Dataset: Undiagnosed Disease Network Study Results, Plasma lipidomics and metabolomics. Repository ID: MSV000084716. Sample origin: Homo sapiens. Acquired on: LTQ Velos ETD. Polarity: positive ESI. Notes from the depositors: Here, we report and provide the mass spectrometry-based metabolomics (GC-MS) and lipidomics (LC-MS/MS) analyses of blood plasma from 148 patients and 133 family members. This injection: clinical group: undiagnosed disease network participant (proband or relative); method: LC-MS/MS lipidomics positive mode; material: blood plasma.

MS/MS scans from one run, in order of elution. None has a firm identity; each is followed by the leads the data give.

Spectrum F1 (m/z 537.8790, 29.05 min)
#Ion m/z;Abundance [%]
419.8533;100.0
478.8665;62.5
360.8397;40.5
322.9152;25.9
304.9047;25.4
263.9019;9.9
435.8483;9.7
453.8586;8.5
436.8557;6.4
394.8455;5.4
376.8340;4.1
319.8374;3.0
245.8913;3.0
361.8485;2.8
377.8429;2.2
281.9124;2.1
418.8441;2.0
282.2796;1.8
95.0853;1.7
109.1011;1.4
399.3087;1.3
Reads as inorganic or metal-containing ion.

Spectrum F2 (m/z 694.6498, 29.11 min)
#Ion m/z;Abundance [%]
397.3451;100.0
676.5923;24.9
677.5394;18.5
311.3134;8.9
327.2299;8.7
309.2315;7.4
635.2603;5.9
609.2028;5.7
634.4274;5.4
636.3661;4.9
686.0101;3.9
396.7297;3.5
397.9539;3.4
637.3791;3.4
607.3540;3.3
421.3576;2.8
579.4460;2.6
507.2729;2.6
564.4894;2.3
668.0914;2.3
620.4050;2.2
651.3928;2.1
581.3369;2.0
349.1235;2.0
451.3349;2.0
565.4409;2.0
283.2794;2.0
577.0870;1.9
Tentative composition C47H84NO2+.
Possible structures for C47H80O2 [M+NH4]+ (probability): 0.34 CCC=CCC=CCC=CCCCCCCCC(=O)OC1CCC2(C)C(CCC3C2CCC2(C)C(C(C)CCC(CC)C(C)C)CCC32)C1; 0.06 CCCCCCCCCC=CCCCCCCCC(=O)OC1CCC2(C)C(=CCC3C2CCC2(C)C(C(C)C=CC(C)C(C)C)CCC32)C1; 0.60 none of these
Fragment ions: 397.3451: C28H45O+

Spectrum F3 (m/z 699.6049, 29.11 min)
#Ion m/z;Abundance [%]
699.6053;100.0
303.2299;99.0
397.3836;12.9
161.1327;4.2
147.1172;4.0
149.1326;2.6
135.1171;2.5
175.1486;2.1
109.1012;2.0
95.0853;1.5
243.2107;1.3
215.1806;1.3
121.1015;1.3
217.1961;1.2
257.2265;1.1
Likely SE 29:1/18:2, CCCCCC=CCC=CCCCCCCCC(=O)OC1CCC2(C)C(=CCC3C2CCC2(C)C(C(C)CCC(CC)C(C)C)CCC32)C1 or a close isomer (C47H80O2, [M+Na]+). Likely class: Steroids and steroid derivatives.
Possible structures for C47H80O2 [M+Na]+ (probability): 0.80 SE 29:1/18:2, CCCCCC=CCC=CCCCCCCCC(=O)OC1CCC2(C)C(=CCC3C2CCC2(C)C(C(C)CCC(CC)C(C)C)CCC32)C1; 0.20 none of these
Fragment ions: 147.1172: C11H15+; 161.1327: C12H17+; 303.2299: C18H32NaO2+; 397.3836: C29H49+; 699.6053: precursor

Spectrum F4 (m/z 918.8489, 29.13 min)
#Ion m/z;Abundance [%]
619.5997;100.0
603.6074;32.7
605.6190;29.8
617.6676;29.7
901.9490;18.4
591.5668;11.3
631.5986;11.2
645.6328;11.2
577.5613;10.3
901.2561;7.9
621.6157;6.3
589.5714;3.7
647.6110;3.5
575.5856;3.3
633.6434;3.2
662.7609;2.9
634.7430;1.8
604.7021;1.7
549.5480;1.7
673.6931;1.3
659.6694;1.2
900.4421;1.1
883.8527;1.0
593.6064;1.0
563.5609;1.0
Tentative composition C58H112NO6+.

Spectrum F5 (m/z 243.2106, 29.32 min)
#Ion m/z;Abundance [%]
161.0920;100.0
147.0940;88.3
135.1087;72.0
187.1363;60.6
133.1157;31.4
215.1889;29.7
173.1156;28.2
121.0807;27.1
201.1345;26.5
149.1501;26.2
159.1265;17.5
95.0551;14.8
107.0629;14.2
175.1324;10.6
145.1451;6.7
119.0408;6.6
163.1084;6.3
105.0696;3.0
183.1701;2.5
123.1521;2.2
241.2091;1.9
Composition C18H27+; not identified further. This scan alone may not settle the call. Some main peaks are unassigned, so the spectrum may be mixed.

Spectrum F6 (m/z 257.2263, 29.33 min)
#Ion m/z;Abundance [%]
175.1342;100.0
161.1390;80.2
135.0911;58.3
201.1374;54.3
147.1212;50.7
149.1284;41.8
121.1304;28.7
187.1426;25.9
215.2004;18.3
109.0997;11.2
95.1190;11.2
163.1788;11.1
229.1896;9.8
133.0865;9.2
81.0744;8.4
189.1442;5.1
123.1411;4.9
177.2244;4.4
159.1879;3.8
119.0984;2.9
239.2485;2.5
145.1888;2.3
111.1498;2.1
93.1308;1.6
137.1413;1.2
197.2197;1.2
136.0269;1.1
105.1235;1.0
Composition C19H29+; not identified further. This scan alone may not settle the call. Some main peaks are unassigned, so the spectrum may be mixed.

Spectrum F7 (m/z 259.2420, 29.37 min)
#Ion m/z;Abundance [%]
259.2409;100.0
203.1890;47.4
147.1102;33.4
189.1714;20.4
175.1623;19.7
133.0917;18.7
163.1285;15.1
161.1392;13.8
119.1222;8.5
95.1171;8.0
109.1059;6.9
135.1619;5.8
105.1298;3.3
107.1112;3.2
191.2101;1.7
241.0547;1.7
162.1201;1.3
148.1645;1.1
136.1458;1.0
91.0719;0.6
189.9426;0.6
Composition C19H31+; not identified further. This scan alone may not settle the call. Some main peaks are unassigned, so the spectrum may be mixed.

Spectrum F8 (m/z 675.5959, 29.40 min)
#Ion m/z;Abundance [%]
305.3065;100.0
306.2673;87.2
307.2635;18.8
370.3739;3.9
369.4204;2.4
Tentative composition C45H78NaO2+. What was isolated is the M+2 isotope of that ion.

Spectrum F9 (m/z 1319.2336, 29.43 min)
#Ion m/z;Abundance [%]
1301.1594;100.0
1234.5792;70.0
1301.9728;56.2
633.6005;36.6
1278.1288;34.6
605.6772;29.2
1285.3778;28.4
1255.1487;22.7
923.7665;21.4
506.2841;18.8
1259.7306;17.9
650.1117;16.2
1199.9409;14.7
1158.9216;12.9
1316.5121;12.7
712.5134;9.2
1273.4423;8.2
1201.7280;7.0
Tentative composition C90H160NO4+. Another ion of the same compound would help confirm this.

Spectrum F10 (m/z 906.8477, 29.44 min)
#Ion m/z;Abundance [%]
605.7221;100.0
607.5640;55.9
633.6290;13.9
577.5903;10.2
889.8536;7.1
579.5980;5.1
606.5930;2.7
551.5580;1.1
Tentative composition C57H112NO6+.

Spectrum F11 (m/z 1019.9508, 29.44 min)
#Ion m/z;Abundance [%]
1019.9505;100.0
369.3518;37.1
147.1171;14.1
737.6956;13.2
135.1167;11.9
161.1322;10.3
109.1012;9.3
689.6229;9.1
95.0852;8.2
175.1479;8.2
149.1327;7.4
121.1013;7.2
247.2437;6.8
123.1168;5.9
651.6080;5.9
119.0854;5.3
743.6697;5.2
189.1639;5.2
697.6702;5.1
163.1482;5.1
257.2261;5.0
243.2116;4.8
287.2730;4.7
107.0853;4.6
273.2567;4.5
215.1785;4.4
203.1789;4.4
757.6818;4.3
C72H123O2+; most likely C72H122O2 as [M+H]+. No structure assigned. This scan alone may not settle the call.
Possible structures for C72H122O2 [M+H]+ (probability): 0.25 CC(C)CCCC(C)C1CCC2C3CC=C4CC(CCCCCCCCC=CCCCCCCCC(=O)OC5CCC6(C)C(=CCC7C6CCC6(C)C(C(C)CCCC(C)C)CCC76)C5)CCC4(C)C3CCC12C; 0.75 none of these
Fragment ions: 95.0852: C7H11+; 107.0853: C8H11+; 109.1012: C8H13+; 119.0854: C9H11+; 121.1013: C9H13+; 123.1168: C9H15+; 135.1167: C10H15+; 147.1171: C11H15+; 149.1327: C11H17+; 161.1322: C12H17+; 163.1482: C12H19+; 175.1479: C13H19+; 189.1639: C14H21+; 203.1789: C15H23+; 215.1785: C16H23+; 243.2116: C18H27+; 257.2261: C19H29+; 273.2567: C20H33+; 287.2730: C21H35+; 369.3518: C27H45+; 651.6080: C45H79O2+; 689.6229: C48H81O2+; 737.6956: C54H89+; 743.6697: C52H87O2+; 1019.9505: precursor

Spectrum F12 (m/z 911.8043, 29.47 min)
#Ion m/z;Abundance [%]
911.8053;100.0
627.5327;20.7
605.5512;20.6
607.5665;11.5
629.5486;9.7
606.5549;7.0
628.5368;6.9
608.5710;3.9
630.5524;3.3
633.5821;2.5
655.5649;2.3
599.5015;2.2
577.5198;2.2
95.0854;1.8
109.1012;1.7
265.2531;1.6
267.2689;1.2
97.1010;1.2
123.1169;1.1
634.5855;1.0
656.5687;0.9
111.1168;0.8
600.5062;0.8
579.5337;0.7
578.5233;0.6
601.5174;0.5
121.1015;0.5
C57H108NaO6+; most likely C57H108O6 as [M+Na]+. No structure assigned.
Fragment ions: 95.0854: C7H11+; 97.1010: C7H13+; 109.1012: C8H13+; 123.1169: C9H15+; 265.2531: C18H33O+; 267.2689: C18H35O+; 577.5198: C37H69O4+; 599.5015: C37H68NaO4+; 605.5512: C39H73O4+; 627.5327: C39H72NaO4+; 655.5649: C41H76NaO4+; 911.8053: precursor

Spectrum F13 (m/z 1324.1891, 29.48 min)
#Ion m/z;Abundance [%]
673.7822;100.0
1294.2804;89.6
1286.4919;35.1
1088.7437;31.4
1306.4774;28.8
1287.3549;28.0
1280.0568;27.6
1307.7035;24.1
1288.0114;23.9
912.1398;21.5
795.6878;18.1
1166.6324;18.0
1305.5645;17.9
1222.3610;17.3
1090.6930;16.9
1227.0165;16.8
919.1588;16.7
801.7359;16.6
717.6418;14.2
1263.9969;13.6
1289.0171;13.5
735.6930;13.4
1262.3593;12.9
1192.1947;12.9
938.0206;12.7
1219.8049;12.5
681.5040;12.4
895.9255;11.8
Composition C90H156NaO4+; not identified further. Another ion of the same compound would help confirm this.

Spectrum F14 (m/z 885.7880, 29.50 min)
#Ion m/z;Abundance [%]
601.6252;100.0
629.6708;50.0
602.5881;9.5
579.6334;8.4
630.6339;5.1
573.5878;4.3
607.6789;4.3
C55H106NaO6+; most likely C55H106O6 as [M+Na]+. No structure assigned. Likely class: Glycerolipids. This scan alone may not settle the call.
Fragment ions: 601.6252: C40H82NaO+

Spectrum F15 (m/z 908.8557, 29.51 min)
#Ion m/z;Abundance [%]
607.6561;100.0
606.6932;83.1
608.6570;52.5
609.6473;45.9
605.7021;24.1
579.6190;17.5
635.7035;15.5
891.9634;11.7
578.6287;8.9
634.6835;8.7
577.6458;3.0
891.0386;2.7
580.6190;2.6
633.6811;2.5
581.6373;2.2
Tentative composition C57H112NO6+. What was isolated is the M+2 isotope of that ion.

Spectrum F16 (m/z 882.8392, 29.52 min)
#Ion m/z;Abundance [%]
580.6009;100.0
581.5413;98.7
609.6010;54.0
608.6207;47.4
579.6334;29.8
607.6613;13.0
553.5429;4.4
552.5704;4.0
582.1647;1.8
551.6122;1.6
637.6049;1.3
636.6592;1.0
Tentative composition C55H110NO6+. What was isolated is the M+2 isotope of that ion.

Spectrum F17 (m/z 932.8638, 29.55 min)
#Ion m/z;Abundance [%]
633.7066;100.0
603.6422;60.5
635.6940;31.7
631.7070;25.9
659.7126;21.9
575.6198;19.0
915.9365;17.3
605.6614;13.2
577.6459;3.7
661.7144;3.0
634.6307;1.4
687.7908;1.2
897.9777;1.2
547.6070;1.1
Tentative composition C59H114NO6+.

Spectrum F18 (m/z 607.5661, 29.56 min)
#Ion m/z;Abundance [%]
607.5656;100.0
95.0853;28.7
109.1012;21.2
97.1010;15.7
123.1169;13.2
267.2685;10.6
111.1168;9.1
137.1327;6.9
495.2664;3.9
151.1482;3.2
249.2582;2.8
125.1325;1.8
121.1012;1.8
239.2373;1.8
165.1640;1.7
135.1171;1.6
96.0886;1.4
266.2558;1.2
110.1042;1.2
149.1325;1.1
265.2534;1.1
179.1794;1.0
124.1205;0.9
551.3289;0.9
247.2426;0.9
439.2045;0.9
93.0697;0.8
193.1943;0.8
Composition C39H75O4+; not identified further.
Fragment ions: 95.0853: C7H11+; 97.1010: C7H13+; 109.1012: C8H13+; 111.1168: C8H15+; 121.1012: C9H13+; 123.1169: C9H15+; 125.1325: C9H17+; 135.1171: C10H15+; 137.1327: C10H17+; 151.1482: C11H19+; 165.1640: C12H21+; 239.2373: C16H31O+; 249.2582: C18H33+; 267.2685: C18H35O+; 607.5656: precursor

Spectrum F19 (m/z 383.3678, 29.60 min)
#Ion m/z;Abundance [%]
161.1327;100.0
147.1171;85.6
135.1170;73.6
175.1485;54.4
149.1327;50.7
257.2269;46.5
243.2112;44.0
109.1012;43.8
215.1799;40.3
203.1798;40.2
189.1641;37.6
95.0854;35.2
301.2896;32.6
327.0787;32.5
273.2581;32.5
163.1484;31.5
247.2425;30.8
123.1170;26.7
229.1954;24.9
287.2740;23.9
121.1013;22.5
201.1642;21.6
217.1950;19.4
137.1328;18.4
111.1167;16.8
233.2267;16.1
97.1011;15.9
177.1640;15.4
Formula candidates: C28H47+ (96% of fragment height). Assuming C28H47+: main product ions: 301.2896 C22H37+, 287.2740 C21H35+, 273.2581 C20H33+, 257.2269 C19H29+, 247.2425 C18H31+, 243.2112 C18H27+, 233.2267 C17H29+, 229.1954 C17H25+, 217.1950 C16H25+, 215.1799 C16H23+, 203.1798 C15H23+, 201.1642 C15H21+, 189.1641 C14H21+, 177.1640 C13H21+, 175.1485 C13H19+, 163.1484 C12H19+, 161.1327 C12H17+, 149.1327 C11H17+, 147.1171 C11H15+, 137.1328 C10H17+, 135.1170 C10H15+, 123.1170 C9H15+, 121.1013 C9H13+, 111.1167 C8H15+, 109.1012 C8H13+, 97.1011 C7H13+, 95.0854 C7H11+. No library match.
